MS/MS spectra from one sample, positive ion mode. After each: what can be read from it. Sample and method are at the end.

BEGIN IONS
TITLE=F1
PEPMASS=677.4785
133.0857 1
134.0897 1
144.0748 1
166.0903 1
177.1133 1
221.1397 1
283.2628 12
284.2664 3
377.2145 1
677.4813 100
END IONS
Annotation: [M+Na]+ of C34H70O11; a weak lead is CCCCCCCCCCCCCCOCCOCCOCCOCCOCCOCCOCCOCCOCCOCCO or something close to it. Likely class: Organooxygen compounds. This ion alone may not settle the call. Confidence 0.50. It comes off at 9.4 min.

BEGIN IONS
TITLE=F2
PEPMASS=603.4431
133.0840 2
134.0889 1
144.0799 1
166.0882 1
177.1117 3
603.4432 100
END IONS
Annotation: Likely formula C31H64O9 ([M+Na]+, ion C31H64NaO9+). This scan alone may not settle the call. Confidence 0.77. It comes off at 9.9 min.
Chance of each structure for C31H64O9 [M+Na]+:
CCCCCCCCCCCCCOCCOCCOCCOCCOCCOCCOCCOCCOCC, p=0.12
CCCCCCCCCCCCCCCOCCOCCOCCOCCOCCOCCOCCOCCO, p=0.04
CCCCCCCCCCCCOCC(C)OCC(C)OCC(C)OCCOCCOCCOCCOCCO, p=0.03
not listed, p=0.81

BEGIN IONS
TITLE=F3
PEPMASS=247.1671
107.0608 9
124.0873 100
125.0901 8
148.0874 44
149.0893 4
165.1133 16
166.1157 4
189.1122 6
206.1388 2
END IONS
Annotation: Assigned ions: 165.1133 C8H13N4+, 148.0874 C8H10N3+, 124.0873 C6H10N3+. Tentative composition C12H19N6+. Confidence 0.74. It comes off at 14.2 min.

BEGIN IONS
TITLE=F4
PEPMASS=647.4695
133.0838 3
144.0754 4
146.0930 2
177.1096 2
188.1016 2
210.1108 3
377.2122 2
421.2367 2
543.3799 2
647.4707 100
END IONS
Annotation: Tentative composition C33H68NaO10+. This scan alone may not settle the call. It comes off at 9.9 min.

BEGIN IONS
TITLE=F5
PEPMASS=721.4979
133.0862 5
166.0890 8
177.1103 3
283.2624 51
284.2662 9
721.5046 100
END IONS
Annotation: Tentative composition C36H74NaO12+. This ion alone may not settle the call. Confidence 0.74. It comes off at 9.4 min.

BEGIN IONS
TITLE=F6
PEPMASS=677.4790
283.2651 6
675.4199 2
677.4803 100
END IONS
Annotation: Likely formula C34H70O11 ([M+Na]+, ion C34H70NaO11+). This ion alone may not settle the call. Confidence 0.92. It comes off at 9.4 min.

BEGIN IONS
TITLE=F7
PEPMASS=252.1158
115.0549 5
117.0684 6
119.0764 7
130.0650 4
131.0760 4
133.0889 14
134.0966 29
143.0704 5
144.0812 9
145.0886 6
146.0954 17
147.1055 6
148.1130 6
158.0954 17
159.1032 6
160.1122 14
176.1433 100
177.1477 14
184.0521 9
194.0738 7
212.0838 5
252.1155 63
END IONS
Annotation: Tentative formulas, best first: C12H18N3OS+ 0.44. It comes off at 14.2 min.

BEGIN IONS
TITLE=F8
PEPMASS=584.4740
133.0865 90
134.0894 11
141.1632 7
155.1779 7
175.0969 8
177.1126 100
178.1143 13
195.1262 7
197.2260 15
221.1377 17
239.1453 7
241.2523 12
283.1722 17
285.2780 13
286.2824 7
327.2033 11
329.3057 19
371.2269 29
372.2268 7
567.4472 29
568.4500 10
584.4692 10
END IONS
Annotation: Losses from the precursor: NH3 to 567.4472. [M+NH4]+ of C30H62O9; a weak lead is CCCCCCCCCCCCCCOCCOCCOCCOCCOCCOCCOCCOCCO or something close to it. Likely class: Organooxygen compounds. Confidence 0.52. It comes off at 9.5 min.
Chance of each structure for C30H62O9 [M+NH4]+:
CCCCCCCCCCCCCCOCCOCCOCCOCCOCCOCCOCCOCCO, p=0.52
not listed, p=0.48

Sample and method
Study organism: Homo sapiens
Instrument: maXis
Material: child mattress dust
Health: no asthma
Study: Mattress Dust
